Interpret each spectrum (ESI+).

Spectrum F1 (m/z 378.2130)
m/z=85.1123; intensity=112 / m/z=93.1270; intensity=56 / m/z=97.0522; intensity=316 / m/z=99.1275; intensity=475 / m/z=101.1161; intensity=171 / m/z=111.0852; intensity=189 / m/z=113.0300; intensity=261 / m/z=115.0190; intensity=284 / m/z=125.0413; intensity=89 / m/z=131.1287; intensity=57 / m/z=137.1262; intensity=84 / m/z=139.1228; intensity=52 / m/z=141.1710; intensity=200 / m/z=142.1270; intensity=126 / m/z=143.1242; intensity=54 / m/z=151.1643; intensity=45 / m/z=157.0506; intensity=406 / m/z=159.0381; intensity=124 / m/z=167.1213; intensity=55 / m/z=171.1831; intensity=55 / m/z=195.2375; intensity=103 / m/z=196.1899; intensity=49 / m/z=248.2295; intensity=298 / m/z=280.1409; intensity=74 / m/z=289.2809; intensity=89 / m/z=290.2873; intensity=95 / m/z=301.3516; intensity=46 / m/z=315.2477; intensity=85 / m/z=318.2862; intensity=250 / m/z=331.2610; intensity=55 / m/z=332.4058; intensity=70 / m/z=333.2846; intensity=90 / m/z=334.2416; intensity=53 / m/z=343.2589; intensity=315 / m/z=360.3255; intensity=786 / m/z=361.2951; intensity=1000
Low-mass fragments fit 139.1228 C8H15N2+, 131.1287 C5H15N4+. No confident formula. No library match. tR 13.3 min.

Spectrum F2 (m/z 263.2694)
m/z=104.9925; intensity=111 / m/z=123.0806; intensity=23 / m/z=132.1386; intensity=1000; label=C7H18NO+ / m/z=137.0970; intensity=20 / m/z=203.1068; intensity=27 / m/z=217.1228; intensity=21 / m/z=217.1593; intensity=20 / m/z=245.1183; intensity=27 / m/z=245.1537; intensity=50 / m/z=245.2266; intensity=25
Best ion formula, uncertain: C14H35N2O2+. (p = 0.74). tR 13.6 min.

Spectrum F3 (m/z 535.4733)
m/z=93.0699; intensity=47; label=C7H9+ / m/z=95.0856; intensity=293; label=C7H11+ / m/z=97.0650; intensity=15; label=C6H9O+ / m/z=97.1012; intensity=175; label=C7H13+ / m/z=99.0804; intensity=13 / m/z=107.0857; intensity=54; label=C8H11+ / m/z=109.1014; intensity=331; label=C8H13+ / m/z=111.0808; intensity=26; label=C7H11O+ / m/z=111.1170; intensity=84; label=C8H15+ / m/z=113.0965; intensity=10 / m/z=121.1015; intensity=243; label=C9H13+ / m/z=123.1172; intensity=146; label=C9H15+ / m/z=125.0969; intensity=11 / m/z=125.1327; intensity=20; label=C9H17+ / m/z=135.1173; intensity=191; label=C10H15+ / m/z=137.1330; intensity=50; label=C10H17+ / m/z=139.1121; intensity=14; label=C9H15O+ / m/z=149.1330; intensity=63; label=C11H17+ / m/z=151.1486; intensity=16; label=C11H19+ / m/z=153.1278; intensity=14; label=C10H17O+ / m/z=165.1648; intensity=15; label=C12H21+ / m/z=179.1810; intensity=8 / m/z=191.1802; intensity=120; label=C14H23+ / m/z=209.1906; intensity=207; label=C14H25O+ / m/z=235.2423; intensity=23; label=C17H31+ / m/z=253.2535; intensity=99; label=C17H33O+ / m/z=535.4736; intensity=1000; label=precursor
Best ion formula, uncertain: C34H63O4+. tR 13.7 min.

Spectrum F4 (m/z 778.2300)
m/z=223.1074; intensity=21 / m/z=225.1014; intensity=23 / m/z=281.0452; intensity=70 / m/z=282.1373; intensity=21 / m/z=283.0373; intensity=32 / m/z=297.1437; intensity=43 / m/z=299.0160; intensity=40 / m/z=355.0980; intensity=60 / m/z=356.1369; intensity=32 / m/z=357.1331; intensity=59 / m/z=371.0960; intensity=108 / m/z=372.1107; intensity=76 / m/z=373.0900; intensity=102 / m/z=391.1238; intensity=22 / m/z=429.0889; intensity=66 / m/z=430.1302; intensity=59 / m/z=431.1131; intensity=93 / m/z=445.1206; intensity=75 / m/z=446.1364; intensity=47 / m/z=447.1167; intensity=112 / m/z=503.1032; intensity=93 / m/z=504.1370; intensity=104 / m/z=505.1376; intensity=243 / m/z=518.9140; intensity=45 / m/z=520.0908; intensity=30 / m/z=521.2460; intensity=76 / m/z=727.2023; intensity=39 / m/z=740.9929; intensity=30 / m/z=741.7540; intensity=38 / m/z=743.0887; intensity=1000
Reads as siloxane background ion. A better scan would help confirm this. (p = 0.93). tR 13.8 min.

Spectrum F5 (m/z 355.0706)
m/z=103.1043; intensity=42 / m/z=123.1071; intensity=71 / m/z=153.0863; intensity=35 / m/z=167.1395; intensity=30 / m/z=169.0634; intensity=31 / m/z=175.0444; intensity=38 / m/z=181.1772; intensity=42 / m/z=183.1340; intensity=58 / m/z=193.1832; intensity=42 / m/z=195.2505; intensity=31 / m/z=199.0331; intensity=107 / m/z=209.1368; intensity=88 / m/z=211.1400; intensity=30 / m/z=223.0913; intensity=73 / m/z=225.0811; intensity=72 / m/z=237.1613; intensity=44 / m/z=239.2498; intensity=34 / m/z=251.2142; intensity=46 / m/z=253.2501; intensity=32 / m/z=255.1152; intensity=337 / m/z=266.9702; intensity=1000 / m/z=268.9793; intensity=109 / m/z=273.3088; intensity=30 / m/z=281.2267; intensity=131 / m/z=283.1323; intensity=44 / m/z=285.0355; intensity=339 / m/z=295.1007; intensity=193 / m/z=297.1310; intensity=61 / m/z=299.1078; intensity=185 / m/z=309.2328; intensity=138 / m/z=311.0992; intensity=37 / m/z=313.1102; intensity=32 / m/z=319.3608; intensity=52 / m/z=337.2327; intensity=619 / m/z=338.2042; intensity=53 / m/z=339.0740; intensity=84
Reads as siloxane background ion. A better scan would help confirm this. (p = 0.93). tR 13.9 min.

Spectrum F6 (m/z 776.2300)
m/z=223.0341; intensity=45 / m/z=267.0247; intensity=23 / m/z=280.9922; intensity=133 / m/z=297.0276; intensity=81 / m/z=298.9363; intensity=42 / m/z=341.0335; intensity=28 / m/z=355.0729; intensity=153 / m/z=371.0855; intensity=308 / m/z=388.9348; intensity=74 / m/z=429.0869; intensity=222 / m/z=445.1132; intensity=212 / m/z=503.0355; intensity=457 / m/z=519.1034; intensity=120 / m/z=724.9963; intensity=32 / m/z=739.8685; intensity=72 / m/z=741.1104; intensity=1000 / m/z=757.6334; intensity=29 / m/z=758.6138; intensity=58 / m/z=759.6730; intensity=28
Reads as siloxane background ion. A better scan would help confirm this. (p = 0.93). tR 13.9 min.

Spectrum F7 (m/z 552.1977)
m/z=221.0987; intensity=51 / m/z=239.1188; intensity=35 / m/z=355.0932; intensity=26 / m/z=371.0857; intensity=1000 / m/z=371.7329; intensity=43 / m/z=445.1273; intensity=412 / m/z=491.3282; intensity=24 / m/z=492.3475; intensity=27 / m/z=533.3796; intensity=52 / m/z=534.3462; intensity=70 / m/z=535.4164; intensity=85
Reads as siloxane background ion. A better scan would help confirm this. (p = 0.93). tR 14.1 min.

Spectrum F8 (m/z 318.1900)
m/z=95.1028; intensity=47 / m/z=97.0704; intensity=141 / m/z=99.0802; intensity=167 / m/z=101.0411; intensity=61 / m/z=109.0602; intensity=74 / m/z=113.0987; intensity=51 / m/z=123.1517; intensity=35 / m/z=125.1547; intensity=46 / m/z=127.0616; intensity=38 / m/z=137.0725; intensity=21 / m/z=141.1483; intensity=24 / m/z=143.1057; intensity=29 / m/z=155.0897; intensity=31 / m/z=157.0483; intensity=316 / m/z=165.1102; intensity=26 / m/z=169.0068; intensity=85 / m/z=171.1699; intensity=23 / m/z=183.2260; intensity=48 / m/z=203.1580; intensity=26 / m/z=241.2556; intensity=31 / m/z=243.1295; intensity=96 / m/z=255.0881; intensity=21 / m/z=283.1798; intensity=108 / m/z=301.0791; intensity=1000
Composition C15H28NO6+; not identified further. A better scan would help confirm this. Some main peaks are unassigned, so the spectrum may be mixed. tR 14.1 min.

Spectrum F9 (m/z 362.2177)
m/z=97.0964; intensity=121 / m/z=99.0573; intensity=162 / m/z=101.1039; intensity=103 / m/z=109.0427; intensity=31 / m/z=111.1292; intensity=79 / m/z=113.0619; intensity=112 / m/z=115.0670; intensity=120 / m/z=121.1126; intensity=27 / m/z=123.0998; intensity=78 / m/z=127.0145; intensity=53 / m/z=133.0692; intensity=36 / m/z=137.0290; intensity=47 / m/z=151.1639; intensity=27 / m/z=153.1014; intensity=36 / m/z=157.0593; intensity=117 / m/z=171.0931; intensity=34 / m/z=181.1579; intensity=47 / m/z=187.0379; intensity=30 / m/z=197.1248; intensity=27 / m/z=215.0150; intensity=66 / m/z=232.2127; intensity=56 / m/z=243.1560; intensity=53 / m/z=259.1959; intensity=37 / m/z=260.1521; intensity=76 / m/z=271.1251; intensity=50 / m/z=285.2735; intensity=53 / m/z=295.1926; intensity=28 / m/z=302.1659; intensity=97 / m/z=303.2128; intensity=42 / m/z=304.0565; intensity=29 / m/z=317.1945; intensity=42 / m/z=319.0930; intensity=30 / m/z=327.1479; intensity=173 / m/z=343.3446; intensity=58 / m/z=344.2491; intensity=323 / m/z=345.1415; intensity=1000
Composition C17H32NO7+; not identified further. A better scan would help confirm this. Some main peaks are unassigned, so the spectrum may be mixed. tR 14.2 min.

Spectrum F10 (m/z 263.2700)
m/z=104.9924; intensity=112 / m/z=132.1386; intensity=1000; label=C7H18NO+ / m/z=245.1176; intensity=32 / m/z=245.1542; intensity=49 / m/z=245.2268; intensity=28
Best ion formula, uncertain: C14H35N2O2+. (p = 0.74). tR 14.2 min.

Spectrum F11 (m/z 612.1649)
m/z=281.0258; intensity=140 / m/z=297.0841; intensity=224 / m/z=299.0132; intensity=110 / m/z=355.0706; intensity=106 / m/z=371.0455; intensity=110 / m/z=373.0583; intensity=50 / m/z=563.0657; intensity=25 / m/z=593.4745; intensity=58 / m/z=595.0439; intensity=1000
Reads as siloxane background ion. A better scan would help confirm this. (p = 0.93). tR 14.3 min.

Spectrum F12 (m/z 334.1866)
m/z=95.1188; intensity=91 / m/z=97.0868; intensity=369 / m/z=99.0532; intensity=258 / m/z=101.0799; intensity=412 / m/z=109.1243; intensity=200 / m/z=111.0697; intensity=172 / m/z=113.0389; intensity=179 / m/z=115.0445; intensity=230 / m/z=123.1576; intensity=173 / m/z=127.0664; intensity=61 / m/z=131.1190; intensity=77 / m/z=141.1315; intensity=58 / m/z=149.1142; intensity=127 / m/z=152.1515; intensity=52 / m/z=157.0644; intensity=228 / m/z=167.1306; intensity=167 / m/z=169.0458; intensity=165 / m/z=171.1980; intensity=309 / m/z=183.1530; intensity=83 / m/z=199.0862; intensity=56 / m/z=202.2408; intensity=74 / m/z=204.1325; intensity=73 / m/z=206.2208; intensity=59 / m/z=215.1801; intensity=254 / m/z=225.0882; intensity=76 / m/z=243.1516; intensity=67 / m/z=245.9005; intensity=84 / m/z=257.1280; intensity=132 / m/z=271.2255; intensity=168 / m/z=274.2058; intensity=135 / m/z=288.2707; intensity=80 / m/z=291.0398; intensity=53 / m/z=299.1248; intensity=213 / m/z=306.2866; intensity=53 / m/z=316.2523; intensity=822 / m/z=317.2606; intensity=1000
Low-mass fragments fit 131.1190 C6H15N2O+, 113.0389 C9H5+. No confident formula. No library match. tR 14.3 min.

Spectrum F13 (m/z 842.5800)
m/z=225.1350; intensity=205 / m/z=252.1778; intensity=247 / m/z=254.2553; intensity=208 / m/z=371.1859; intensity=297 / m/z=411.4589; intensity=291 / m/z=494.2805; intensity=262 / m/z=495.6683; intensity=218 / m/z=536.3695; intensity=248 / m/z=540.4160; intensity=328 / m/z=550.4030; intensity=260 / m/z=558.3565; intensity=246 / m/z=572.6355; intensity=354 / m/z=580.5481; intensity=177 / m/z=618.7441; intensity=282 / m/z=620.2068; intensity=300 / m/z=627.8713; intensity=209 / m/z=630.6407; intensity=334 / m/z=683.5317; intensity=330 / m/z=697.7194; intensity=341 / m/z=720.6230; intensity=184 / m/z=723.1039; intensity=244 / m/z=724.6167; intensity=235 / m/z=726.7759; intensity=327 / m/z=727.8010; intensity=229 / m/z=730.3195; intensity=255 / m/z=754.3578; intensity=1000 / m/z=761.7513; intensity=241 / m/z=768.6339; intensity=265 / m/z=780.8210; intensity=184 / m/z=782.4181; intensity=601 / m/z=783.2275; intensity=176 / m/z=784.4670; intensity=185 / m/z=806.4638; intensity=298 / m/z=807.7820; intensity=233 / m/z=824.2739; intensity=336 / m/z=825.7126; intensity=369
Best ion formula, uncertain: C50H76N5O6+. This ion alone may not settle the call. Some main peaks are unassigned, so the spectrum may be mixed. tR 14.6 min.

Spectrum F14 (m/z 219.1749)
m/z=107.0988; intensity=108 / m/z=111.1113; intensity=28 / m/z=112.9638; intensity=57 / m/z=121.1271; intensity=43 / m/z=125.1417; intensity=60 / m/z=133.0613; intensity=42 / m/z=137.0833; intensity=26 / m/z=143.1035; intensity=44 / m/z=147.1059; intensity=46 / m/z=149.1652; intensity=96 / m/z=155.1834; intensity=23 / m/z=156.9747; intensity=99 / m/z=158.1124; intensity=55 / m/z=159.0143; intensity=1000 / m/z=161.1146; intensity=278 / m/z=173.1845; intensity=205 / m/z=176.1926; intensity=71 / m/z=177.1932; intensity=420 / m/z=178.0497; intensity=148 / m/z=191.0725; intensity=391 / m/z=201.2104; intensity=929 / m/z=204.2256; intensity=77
Best ion formula, uncertain: C15H23O+. A better scan would help confirm this. Some main peaks are unassigned, so the spectrum may be mixed. tR 14.6 min.

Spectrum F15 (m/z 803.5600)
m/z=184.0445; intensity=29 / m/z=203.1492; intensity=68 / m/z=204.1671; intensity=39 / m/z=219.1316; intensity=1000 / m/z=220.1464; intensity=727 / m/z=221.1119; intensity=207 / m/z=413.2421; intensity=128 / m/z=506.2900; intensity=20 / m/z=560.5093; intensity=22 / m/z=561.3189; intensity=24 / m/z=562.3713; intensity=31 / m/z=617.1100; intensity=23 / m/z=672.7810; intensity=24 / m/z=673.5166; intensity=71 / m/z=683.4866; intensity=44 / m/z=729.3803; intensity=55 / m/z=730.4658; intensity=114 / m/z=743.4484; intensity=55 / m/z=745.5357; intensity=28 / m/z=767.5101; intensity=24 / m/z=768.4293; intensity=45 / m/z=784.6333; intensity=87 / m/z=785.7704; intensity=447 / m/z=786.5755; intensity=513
Best ion formula, uncertain: C48H73N4O6+. The selected precursor is its M+2 isotope peak. tR 14.6 min.

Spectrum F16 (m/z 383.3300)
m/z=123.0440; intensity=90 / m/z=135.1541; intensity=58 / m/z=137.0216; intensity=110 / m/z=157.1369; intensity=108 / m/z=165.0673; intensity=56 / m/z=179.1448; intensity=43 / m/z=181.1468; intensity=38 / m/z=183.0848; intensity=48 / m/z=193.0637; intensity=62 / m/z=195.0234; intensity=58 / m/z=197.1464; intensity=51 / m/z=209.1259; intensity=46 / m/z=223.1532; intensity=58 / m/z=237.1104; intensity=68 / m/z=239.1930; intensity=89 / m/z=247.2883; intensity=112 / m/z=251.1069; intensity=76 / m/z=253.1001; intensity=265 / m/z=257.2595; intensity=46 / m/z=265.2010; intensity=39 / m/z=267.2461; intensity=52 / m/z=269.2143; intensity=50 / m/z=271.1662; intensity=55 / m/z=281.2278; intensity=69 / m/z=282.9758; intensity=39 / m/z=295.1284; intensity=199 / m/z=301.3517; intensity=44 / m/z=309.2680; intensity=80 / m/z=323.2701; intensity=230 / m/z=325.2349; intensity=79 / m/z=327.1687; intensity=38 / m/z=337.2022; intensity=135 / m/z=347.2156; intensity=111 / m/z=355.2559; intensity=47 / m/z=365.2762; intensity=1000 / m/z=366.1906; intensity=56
Best ion formula, uncertain: C27H43O+. A better scan would help confirm this. tR 14.7 min.

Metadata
Organism or sample type: Homo sapiens
MS platform: LTQ Velos ETD
Sample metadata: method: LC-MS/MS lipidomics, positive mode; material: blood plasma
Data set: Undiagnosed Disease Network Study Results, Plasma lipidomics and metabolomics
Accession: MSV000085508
